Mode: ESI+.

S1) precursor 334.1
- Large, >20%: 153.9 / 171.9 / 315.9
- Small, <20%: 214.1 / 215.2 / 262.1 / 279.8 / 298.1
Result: Reads as inorganic or metal-containing ion. Eluted at 271 s.

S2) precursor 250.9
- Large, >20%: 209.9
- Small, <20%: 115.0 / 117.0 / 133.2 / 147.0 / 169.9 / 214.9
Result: Reads as inorganic or metal-containing ion. Eluted at 275 s.

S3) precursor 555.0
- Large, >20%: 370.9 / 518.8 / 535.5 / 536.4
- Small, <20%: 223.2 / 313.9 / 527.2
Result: Reads as inorganic or metal-containing ion. Eluted at 554 s.

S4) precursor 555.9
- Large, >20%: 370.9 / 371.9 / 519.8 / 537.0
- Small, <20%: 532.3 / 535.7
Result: Reads as inorganic or metal-containing ion. Eluted at 555 s.

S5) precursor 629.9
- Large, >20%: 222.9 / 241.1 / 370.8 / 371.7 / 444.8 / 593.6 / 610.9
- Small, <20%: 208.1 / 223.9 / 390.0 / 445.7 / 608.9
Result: Reads as inorganic or metal-containing ion. Eluted at 586 s.

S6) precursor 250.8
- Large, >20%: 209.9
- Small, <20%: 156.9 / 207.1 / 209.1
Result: Reads as inorganic or metal-containing ion. Eluted at 391 s.

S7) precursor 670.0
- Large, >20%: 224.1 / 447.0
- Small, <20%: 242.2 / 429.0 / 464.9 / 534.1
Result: Reads as inorganic or metal-containing ion. Eluted at 336 s.

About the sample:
Source: Streptomyces sp.
Mass spectrometer: LCQ Fleet
Study design: Streptomyces sp. ID38640 was cultured and analysed by LC-MS to profile its secondary metabolites, including pseudouridimycin, lydicamycin, ectoine, nocardamine and ulleungdin. Samples include cell extracts and supernatant at two time points.
Time: 72 h
Medium: M8
Strain: ID38640
Title: Streptomyces sp. ID38640 with associated metabolites
Repository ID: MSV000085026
